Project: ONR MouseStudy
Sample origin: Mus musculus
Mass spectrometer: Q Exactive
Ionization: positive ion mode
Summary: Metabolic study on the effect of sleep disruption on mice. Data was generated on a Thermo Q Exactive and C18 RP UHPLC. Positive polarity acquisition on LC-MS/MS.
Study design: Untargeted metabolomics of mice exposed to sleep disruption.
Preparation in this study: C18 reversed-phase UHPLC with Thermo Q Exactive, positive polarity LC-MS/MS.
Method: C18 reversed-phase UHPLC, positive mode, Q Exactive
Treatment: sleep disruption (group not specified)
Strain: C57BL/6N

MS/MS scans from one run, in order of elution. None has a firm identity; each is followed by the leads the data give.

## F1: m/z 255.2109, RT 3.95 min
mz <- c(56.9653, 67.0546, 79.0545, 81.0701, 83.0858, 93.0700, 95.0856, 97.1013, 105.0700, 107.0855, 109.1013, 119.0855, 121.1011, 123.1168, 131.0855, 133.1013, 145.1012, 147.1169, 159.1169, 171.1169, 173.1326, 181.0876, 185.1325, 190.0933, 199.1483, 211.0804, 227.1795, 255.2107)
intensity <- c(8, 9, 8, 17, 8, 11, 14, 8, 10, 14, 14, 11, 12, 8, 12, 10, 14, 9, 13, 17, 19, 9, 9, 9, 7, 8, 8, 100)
ann <- c(NA, "C5H7+ loss of C14H20", "C6H7+ loss of C13H20", "C6H9+ loss of C13H18", "C6H11+ loss of C13H16", "C7H9+ loss of C12H18", "C7H11+ loss of C12H16", "C7H13+ loss of C12H14", "C8H9+ loss of C11H18", "C8H11+ loss of C11H16", "C8H13+ loss of C11H14", "C9H11+ loss of C10H16", NA, "C9H15+ loss of C10H12", "C10H11+ loss of C9H16", NA, "C11H13+ loss of C8H14", "C11H15+ loss of C8H12", "C12H15+ loss of C7H12", "C13H15+ loss of C6H12", "C13H17+ loss of C6H10", NA, "C14H17+ loss of C5H10", NA, "C15H19+ loss of C4H8", NA, "C17H23+ loss of C2H4", "C19H27+ (precursor)")
-> Best ion formula, uncertain: C19H27+.

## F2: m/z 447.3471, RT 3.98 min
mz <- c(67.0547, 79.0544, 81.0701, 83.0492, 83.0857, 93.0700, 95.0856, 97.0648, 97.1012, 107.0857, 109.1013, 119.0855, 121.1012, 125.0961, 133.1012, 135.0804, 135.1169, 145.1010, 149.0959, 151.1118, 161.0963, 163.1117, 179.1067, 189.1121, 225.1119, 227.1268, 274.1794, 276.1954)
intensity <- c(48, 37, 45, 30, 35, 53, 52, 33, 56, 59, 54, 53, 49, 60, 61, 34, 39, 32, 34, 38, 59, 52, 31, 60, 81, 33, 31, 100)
ann <- c("C5H7+", "C6H7+", "C6H9+", "C5H7O+", "C6H11+", "C7H9+", "C7H11+", "C6H9O+", "C7H13+", "C8H11+", "C8H13+", "C9H11+", NA, "C8H13O+", NA, "C9H11O+", "C10H15+", "C11H13+", "C10H13O+", "C10H15O+", "C11H13O+", "C11H15O+", "C11H15O2+", "C9H17O4+", "C12H17O4+", "C12H19O4+", NA, NA)
-> Best ion formula, uncertain: C28H47O4+. Another ion of the same compound would help confirm this.

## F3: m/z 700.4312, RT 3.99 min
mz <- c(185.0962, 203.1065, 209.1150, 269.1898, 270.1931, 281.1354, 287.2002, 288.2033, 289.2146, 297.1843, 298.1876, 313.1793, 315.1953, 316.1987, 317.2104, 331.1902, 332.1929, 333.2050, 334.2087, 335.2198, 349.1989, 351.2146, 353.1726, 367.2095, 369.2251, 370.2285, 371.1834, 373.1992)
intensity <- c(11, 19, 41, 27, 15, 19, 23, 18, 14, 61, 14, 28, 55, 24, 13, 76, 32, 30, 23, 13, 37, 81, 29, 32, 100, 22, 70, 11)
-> Formula: undetermined. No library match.

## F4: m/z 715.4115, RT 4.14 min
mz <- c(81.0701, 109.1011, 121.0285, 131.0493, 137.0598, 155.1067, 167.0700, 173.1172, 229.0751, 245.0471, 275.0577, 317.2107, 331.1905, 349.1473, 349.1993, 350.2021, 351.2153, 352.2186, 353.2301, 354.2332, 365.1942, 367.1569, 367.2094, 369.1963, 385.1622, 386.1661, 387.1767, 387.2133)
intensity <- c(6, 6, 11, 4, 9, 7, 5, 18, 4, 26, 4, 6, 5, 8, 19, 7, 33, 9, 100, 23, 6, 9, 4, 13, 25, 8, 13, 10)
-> Low-mass fragments fit 109.1011 C8H13+, 81.0701 C6H9+. Formula: undetermined. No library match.

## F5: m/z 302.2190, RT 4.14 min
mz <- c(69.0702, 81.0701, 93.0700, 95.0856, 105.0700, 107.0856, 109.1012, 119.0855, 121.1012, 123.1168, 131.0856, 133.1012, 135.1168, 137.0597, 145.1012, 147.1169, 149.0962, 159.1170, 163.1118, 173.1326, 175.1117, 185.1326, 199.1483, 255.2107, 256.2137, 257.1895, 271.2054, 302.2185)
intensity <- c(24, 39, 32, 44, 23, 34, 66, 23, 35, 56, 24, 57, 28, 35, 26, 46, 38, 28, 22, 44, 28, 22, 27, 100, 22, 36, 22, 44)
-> Low-mass fragments fit 147.1169 C11H15+, 135.1168 C10H15+, 123.1168 C9H15+, 119.0855 C9H11+, 109.1012 C8H13+, 107.0856 C8H11+, 105.0700 C8H9+, 95.0856 C7H11+, 93.0700 C7H9+, 81.0701 C6H9+, 69.0702 C5H9+. Formula: undetermined. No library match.

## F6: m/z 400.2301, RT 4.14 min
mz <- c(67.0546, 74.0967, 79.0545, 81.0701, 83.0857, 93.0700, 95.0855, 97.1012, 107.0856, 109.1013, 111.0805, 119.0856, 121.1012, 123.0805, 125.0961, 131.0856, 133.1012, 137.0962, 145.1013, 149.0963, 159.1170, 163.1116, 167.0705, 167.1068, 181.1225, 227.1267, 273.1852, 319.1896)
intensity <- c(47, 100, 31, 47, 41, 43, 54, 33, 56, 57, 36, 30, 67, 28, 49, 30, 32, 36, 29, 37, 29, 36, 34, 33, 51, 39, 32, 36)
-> Low-mass fragments fit 159.1170 C12H15+, 145.1013 C11H13+, 131.0856 C10H11+, 119.0856 C9H11+, 109.1013 C8H13+, 107.0856 C8H11+, 97.1012 C7H13+, 95.0855 C7H11+, 93.0700 C7H9+, 83.0857 C6H11+, 81.0701 C6H9+, 79.0545 C6H7+, 74.0967 C4H12N+, 67.0546 C5H7+. Ranked ion formulas (unconfirmed): C20H34NO7+, score 0.22. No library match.

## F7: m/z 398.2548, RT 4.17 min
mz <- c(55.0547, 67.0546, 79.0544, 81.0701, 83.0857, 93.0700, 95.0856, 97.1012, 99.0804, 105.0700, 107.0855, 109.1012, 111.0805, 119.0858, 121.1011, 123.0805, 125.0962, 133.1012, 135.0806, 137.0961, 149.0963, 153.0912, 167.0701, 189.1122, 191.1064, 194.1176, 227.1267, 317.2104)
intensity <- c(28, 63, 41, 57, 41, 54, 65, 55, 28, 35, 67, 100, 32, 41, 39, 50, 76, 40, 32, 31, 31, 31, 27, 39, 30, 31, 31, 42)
ann <- c("C4H7+", "C5H7+", "C6H7+", "C6H9+", "C6H11+", "C7H9+", "C7H11+", "C7H13+", "C6H11O+", "C8H9+", "C8H11+", "C8H13+", "C7H11O+", "C9H11+", NA, "C8H11O+", "C8H13O+", NA, "C9H11O+", "C9H13O+", "C10H13O+", "C9H13O2+", "C9H11O3+", "C9H17O4+", "C12H15O2+", "C11H16NO2+", "C12H19O4+ loss of C9H17NO2", "C20H29O3+ loss of CH7NO3")
-> Best ion formula, uncertain: C21H36NO6+.

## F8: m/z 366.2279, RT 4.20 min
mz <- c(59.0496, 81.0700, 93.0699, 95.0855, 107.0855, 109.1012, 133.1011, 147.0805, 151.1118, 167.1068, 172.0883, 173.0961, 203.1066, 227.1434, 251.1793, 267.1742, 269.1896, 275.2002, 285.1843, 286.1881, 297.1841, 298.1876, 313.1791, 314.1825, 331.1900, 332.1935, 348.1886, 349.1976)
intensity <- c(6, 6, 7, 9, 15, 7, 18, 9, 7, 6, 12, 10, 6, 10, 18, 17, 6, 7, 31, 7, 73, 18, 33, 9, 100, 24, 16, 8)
ann <- c("C3H7O+", "C6H9+", "C7H9+", "C7H11+", "C8H11+", "C8H13+", NA, "C10H11O+", "C10H15O+", "C10H15O2+ loss of C10H17NO3", NA, "C12H13O+ loss of C8H19NO4", "C13H15O2+ loss of C7H17NO3", NA, "C19H23+ loss of CH9NO5", "C19H23O+ loss of CH9NO4", "C19H25O+ loss of CH7NO4", "C18H27O2+ loss of C2H5NO3", "C19H25O2+ loss of CH7NO3", NA, NA, NA, "C20H25O3+ loss of 2 H2O + NH3", NA, "C20H27O4+ loss of H2O + NH3", NA, NA, NA)
-> Ion C20H32NO5+, likely [M+NH4]+ of C20H28O5; structure open.

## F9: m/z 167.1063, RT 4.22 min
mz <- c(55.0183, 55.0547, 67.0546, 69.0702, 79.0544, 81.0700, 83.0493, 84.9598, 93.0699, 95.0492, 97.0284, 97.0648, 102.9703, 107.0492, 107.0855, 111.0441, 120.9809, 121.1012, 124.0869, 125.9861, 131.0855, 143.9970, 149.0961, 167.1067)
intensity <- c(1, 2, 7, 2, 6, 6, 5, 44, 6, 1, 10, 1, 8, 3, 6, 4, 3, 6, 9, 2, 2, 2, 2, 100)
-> Best ion formula, uncertain: C10H15O2+.

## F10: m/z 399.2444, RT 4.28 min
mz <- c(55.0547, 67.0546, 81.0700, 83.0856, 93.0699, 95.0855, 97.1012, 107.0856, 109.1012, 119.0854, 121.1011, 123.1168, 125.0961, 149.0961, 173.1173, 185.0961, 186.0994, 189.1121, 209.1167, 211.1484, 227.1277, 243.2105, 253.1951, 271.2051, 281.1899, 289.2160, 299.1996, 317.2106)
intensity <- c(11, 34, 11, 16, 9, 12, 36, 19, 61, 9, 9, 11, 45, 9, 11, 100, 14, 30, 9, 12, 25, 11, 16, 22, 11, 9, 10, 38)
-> Low-mass fragments fit 123.1168 C9H15+, 119.0854 C9H11+, 109.1012 C8H13+, 107.0856 C8H11+, 97.1012 C7H13+, 95.0855 C7H11+, 93.0699 C7H9+, 83.0856 C6H11+, 81.0700 C6H9+, 67.0546 C5H7+, 55.0547 C4H7+. Formula: undetermined. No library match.

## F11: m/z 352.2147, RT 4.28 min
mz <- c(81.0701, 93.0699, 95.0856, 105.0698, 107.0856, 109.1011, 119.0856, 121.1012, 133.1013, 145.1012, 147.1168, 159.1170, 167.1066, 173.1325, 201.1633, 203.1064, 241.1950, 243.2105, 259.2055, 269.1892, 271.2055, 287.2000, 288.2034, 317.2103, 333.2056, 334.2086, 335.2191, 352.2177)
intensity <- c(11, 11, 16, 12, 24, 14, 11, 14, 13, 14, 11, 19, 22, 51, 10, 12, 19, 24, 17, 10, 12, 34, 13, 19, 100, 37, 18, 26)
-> Low-mass fragments fit 173.1325 C13H17+, 159.1170 C12H15+, 147.1168 C11H15+, 145.1012 C11H13+, 119.0856 C9H11+, 109.1011 C8H13+, 107.0856 C8H11+, 105.0698 C8H9+, 95.0856 C7H11+, 93.0699 C7H9+, 81.0701 C6H9+. Formula: undetermined. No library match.

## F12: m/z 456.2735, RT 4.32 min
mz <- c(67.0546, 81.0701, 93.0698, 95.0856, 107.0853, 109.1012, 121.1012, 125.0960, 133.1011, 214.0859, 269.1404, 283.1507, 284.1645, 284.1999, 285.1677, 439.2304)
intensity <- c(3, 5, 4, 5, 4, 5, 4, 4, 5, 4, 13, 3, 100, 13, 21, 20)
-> Low-mass fragments fit 109.1012 C8H13+, 81.0701 C6H9+. Formula: undetermined. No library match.

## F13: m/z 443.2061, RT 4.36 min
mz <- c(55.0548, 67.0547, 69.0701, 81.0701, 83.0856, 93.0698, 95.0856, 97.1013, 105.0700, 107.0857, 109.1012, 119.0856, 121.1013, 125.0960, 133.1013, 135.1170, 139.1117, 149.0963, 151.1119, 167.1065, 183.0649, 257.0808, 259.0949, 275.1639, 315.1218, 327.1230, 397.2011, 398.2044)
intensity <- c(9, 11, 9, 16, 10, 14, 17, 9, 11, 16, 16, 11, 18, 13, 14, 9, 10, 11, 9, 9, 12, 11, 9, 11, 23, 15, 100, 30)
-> Precursor loses CH2O2 to 397.2011. Low-mass fragments fit 135.1170 C10H15+, 119.0856 C9H11+, 109.1012 C8H13+, 107.0857 C8H11+, 105.0700 C8H9+, 97.1013 C7H13+, 95.0856 C7H11+, 93.0698 C7H9+, 83.0856 C6H11+, 81.0701 C6H9+, 69.0701 C5H9+, 67.0547 C5H7+, 55.0548 C4H7+. Formula: undetermined. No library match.

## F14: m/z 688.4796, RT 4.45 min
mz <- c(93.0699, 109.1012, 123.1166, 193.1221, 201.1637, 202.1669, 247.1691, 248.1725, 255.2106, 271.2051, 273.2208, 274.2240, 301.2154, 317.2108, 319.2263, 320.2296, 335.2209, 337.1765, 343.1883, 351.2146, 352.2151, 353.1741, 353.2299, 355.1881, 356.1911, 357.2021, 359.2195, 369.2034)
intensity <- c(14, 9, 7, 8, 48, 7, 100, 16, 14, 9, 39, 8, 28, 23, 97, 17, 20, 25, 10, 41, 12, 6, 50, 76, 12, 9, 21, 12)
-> Low-mass fragments fit 123.1166 C9H15+, 109.1012 C8H13+, 93.0699 C7H9+. Formula: undetermined. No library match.

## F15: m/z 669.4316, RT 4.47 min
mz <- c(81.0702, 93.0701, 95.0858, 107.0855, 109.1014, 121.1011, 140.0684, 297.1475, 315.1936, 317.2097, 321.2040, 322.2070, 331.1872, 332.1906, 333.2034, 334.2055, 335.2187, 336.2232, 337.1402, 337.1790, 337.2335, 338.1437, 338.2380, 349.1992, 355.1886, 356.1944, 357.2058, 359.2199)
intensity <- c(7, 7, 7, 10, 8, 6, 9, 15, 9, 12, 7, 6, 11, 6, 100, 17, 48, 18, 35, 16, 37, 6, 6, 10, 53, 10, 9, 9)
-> Low-mass fragments fit 109.1014 C8H13+, 107.0855 C8H11+, 95.0858 C7H11+, 93.0701 C7H9+, 81.0702 C6H9+. Formula: undetermined. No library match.

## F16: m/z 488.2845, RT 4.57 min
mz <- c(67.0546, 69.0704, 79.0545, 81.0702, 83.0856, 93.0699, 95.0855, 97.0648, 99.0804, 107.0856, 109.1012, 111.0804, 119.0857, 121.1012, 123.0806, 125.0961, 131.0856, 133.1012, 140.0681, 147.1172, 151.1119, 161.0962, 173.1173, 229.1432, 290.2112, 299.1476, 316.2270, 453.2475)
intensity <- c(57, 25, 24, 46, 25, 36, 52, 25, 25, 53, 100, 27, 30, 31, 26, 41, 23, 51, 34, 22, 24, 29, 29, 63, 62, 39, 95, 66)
ann <- c("C5H7+", "C5H9+", "C6H7+", "C6H9+", "C6H11+", "C7H9+", "C7H11+", "C6H9O+", "C6H11O+", "C8H11+", "C8H13+", "C7H11O+", "C9H11+", NA, "C8H11O+", "C8H13O+", "C10H11+", NA, NA, "C11H15+", "C10H15O+", "C11H13O+", "C9H17O3+", "C12H21O4+", "C18H28NO2+ loss of C6H14O7", "C15H23O6+ loss of C9H19NO3", NA, "C24H37O8+ loss of H2O + NH3")
-> Best ion formula, uncertain: C24H42NO9+.

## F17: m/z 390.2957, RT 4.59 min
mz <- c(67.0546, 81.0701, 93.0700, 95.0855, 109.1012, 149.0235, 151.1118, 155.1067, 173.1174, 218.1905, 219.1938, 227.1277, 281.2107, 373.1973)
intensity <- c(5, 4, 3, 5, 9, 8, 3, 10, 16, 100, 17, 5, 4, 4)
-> Low-mass fragments fit 109.1012 C8H13+, 95.0855 C7H11+, 67.0546 C5H7+. Formula: undetermined. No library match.

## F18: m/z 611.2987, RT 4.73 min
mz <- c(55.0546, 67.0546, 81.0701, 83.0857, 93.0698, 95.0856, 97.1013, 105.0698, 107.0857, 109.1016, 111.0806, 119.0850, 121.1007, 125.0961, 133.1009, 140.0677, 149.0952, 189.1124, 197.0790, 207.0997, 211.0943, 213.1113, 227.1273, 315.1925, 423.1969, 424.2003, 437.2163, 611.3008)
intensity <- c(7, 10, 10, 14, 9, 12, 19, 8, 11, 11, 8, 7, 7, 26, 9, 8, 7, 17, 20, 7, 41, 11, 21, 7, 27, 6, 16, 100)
ann <- c("C4H7+", "C5H7+", "C6H9+", "C6H11+", "C7H9+", "C7H11+", "C7H13+", "C8H9+", "C8H11+", "C8H13+", "C7H11O+", "C9H11+", NA, "C8H13O+", NA, NA, "C10H13O+", "C9H17O4+", "C8H14NaO4+", "C10H16NaO3+", "C9H16NaO4+", NA, "C12H19O4+", "C18H28NaO3+", "C20H32NaO8+ loss of C9H16O4", NA, NA, "C29H48NaO12+ (precursor)")
-> Best ion formula, uncertain: C29H48NaO12+.

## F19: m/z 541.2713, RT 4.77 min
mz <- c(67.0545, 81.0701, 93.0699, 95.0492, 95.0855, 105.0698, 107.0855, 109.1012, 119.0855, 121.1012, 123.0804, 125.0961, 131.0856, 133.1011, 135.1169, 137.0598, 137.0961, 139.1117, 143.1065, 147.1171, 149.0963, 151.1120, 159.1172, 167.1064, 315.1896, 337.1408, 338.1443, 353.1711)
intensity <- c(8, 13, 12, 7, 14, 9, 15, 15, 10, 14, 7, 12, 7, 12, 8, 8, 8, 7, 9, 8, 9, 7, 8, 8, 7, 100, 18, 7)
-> Low-mass fragments fit 159.1172 C12H15+, 147.1171 C11H15+, 135.1169 C10H15+, 131.0856 C10H11+, 119.0855 C9H11+, 109.1012 C8H13+, 107.0855 C8H11+, 105.0698 C8H9+, 95.0855 C7H11+, 93.0699 C7H9+, 81.0701 C6H9+, 67.0545 C5H7+. Ranked ion formulas (unconfirmed): C31H42O6P+, score 0.09. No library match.
